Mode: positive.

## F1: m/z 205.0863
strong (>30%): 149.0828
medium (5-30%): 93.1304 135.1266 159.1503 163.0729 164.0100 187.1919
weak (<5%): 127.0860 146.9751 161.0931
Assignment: Best ion formula, uncertain: C12H13O3+. This scan alone may not settle the call. Some main peaks are unassigned, so the spectrum may be mixed. It comes off at 29.5 min.

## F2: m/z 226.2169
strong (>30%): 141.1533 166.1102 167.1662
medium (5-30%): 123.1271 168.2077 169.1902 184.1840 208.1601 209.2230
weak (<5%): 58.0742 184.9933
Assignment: Best ion formula, uncertain: C14H28NO+. This scan alone may not settle the call. It comes off at 29.5 min.

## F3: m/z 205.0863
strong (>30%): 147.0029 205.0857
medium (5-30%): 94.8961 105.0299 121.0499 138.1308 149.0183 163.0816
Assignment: Best ion formula, uncertain: C12H13O3+. This scan alone may not settle the call. It comes off at 29.6 min.

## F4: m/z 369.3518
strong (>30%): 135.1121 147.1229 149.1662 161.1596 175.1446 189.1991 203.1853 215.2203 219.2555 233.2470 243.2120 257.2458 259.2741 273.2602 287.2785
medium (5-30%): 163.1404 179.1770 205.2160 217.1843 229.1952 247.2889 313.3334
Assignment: Best ion formula, uncertain: C27H45+. This scan alone may not settle the call. Some main peaks are unassigned, so the spectrum may be mixed. It comes off at 29.1 min.

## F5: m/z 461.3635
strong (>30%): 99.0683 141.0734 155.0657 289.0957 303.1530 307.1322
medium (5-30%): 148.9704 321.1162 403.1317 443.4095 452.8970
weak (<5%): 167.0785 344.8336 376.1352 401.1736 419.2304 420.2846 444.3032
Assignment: Best ion formula, uncertain: C29H49O4+. Another ion of the same compound would help confirm this. Some main peaks are unassigned, so the spectrum may be mixed. It comes off at 28.9 min.

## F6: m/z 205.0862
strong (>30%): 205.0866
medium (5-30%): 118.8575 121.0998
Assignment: Best ion formula, uncertain: C12H13O3+. This scan alone may not settle the call. It comes off at 29.2 min.

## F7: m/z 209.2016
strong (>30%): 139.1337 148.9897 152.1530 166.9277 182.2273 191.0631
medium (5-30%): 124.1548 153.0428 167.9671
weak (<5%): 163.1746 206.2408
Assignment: Composition C13H25N2+; not identified further. This scan alone may not settle the call. Some main peaks are unassigned, so the spectrum may be mixed. It comes off at 29.5 min.

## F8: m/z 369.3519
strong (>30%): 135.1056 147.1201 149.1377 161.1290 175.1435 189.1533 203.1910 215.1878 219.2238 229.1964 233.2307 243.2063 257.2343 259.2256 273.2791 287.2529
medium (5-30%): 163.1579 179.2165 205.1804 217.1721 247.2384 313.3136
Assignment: Composition C27H45+; not identified further. This scan alone may not settle the call. Some main peaks are unassigned, so the spectrum may be mixed. It comes off at 29.0 min.

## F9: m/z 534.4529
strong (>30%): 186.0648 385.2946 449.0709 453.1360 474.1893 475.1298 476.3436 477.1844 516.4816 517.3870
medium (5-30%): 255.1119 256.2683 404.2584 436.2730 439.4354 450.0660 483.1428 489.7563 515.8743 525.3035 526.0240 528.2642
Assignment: Best ion formula, uncertain: C33H60NO4+. This scan alone may not settle the call. It comes off at 29.6 min.

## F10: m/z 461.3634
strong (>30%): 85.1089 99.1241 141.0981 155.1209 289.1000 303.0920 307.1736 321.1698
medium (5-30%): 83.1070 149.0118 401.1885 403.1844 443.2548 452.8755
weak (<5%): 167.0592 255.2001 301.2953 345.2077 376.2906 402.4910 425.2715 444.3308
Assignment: Best ion formula, uncertain: C29H49O4+. This scan alone may not settle the call. Some main peaks are unassigned, so the spectrum may be mixed. It comes off at 29.4 min.

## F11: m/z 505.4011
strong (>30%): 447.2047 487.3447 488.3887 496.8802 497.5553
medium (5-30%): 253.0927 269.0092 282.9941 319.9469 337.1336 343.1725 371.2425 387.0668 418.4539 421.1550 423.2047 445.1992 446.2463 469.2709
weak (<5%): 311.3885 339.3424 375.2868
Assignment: Best ion formula, uncertain: C30H53N2O4+. This scan alone may not settle the call. Some main peaks are unassigned, so the spectrum may be mixed. It comes off at 29.4 min.

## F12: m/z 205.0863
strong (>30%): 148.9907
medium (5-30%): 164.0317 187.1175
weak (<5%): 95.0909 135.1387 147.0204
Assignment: Best ion formula, uncertain: C12H13O3+. This scan alone may not settle the call. Some main peaks are unassigned, so the spectrum may be mixed. It comes off at 29.6 min.

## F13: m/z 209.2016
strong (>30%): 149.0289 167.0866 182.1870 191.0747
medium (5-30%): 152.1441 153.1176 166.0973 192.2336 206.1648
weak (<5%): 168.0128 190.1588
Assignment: Composition C13H25N2+; not identified further. This scan alone may not settle the call. Some main peaks are unassigned, so the spectrum may be mixed. It comes off at 29.7 min.

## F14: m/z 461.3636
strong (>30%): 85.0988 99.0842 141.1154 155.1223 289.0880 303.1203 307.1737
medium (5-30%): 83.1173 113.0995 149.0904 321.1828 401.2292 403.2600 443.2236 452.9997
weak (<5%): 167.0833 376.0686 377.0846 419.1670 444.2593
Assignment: Best ion formula, uncertain: C29H49O4+. This scan alone may not settle the call. Some main peaks are unassigned, so the spectrum may be mixed. It comes off at 29.7 min.

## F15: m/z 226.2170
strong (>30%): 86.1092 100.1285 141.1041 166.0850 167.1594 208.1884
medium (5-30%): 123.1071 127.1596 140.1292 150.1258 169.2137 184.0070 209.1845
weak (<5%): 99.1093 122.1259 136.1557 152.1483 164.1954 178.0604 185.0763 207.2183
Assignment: Best ion formula, uncertain: C14H28NO+. Some main peaks are unassigned, so the spectrum may be mixed. It comes off at 28.9 min.

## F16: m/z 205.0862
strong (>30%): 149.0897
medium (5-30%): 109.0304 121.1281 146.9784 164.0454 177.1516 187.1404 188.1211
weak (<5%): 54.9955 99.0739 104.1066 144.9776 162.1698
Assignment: Best ion formula, uncertain: C12H13O3+. This scan alone may not settle the call. Some main peaks are unassigned, so the spectrum may be mixed. It comes off at 29.2 min.

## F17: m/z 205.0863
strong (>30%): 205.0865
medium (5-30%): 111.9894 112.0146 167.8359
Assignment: Best ion formula, uncertain: C12H13O3+. It comes off at 29.4 min.

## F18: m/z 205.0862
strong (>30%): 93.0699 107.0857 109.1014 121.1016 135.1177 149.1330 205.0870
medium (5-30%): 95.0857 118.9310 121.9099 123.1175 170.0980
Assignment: Composition C12H13O3+; not identified further. It comes off at 29.0 min.
Assigned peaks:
  93.0699: C7H9+
  107.0857: C8H11+ (loss of C4H2O3)
  121.1016: C9H13+ (loss of C3O3)
  205.0870: C12H13O3+ precursor

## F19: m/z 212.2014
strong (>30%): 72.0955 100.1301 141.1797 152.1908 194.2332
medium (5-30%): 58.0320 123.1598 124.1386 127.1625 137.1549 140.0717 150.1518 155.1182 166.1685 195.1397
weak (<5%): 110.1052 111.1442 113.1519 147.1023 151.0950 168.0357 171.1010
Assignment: Best ion formula, uncertain: C13H26NO+. Some main peaks are unassigned, so the spectrum may be mixed. It comes off at 28.9 min.

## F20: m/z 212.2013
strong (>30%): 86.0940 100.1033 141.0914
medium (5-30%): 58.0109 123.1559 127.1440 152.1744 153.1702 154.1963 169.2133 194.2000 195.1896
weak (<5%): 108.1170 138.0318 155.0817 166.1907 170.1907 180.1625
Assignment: Best ion formula, uncertain: C13H26NO+. Some main peaks are unassigned, so the spectrum may be mixed. It comes off at 29.7 min.

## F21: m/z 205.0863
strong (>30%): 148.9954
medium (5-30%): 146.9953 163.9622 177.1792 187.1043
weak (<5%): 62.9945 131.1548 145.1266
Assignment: Best ion formula, uncertain: C12H13O3+. This scan alone may not settle the call. Some main peaks are unassigned, so the spectrum may be mixed. It comes off at 28.8 min.

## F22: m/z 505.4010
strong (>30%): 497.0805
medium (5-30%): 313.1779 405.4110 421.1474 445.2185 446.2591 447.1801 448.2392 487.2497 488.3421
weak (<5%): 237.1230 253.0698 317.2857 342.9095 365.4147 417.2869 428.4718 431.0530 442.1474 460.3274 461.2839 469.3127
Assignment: Best ion formula, uncertain: C30H53N2O4+. This scan alone may not settle the call. Some main peaks are unassigned, so the spectrum may be mixed. It comes off at 29.8 min.

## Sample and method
MS platform: LTQ Velos ETD
Preparation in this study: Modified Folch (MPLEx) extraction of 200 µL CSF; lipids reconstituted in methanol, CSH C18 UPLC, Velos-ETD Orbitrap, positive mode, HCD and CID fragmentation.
Run type: pooled QC
Method: lipidomics LC-MS/MS positive mode
Study: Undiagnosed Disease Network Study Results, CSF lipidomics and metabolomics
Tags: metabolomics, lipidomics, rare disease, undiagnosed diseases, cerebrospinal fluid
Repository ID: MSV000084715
